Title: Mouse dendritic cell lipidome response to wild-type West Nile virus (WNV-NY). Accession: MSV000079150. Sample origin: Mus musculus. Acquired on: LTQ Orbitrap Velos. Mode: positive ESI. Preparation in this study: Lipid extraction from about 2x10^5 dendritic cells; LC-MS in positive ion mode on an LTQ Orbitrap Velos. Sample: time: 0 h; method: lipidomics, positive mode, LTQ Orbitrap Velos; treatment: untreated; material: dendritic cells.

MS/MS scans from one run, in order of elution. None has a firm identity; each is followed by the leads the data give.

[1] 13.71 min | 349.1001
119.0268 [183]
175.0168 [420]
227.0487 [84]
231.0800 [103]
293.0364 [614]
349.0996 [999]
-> Formula candidates: C14H23O6P2+, score 0.16. Neutral losses: C4H8 to 293.0364.

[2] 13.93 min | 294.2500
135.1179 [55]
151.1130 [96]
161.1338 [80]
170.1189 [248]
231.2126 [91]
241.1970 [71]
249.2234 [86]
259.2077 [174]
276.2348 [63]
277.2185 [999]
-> No confident match or formula.

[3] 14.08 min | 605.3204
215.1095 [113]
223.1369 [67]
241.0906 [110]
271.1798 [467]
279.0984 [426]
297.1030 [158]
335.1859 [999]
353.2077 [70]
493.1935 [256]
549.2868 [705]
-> Composition C33H51O6P2+; not identified further. This scan alone may not settle the call.

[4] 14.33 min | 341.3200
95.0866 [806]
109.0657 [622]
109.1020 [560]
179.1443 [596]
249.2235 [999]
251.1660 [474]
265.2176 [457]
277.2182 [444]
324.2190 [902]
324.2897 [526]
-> Low-mass fragments fit 109.1020 C8H13+, 109.0657 C7H9O+, 95.0866 C7H11+.

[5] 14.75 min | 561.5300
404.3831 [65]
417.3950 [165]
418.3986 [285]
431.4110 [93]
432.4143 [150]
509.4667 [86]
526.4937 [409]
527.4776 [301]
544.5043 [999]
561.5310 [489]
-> Neutral losses: NH3 to 544.5043, H2O + NH3 to 526.4937.

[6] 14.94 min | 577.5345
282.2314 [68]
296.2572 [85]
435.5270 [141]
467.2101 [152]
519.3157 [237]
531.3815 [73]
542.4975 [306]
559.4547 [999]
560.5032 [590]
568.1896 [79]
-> Ion formula probably C36H69N2O3+. Another ion of the same compound would help confirm this. Much of the strong signal is not assigned to this ion.

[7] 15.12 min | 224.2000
95.0863 [38] = C7H11+ (C7H15NO lost)
109.1021 [57] = C8H13+ (C6H13NO lost)
114.0923 [28] = C6H12NO+ (C8H14 lost)
123.1179 [43] = C9H15+ (C5H11NO lost)
128.1081 [36] = C7H14NO+ (C7H12 lost)
142.1239 [22] = C8H16NO+ (C6H10 lost)
165.1650 [34] = C12H21+ (C2H5NO lost)
189.1652 [222] = C14H21+ (H2O + NH3 lost)
207.1760 [282] = C14H23O+ (NH3 lost)
224.2027 [999] = precursor
-> A weak lead: FA 14:2 amide, C14H25NO, [M+H]+.

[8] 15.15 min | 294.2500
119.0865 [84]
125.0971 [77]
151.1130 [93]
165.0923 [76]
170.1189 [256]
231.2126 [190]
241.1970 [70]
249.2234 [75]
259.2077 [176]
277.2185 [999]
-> Not annotated.
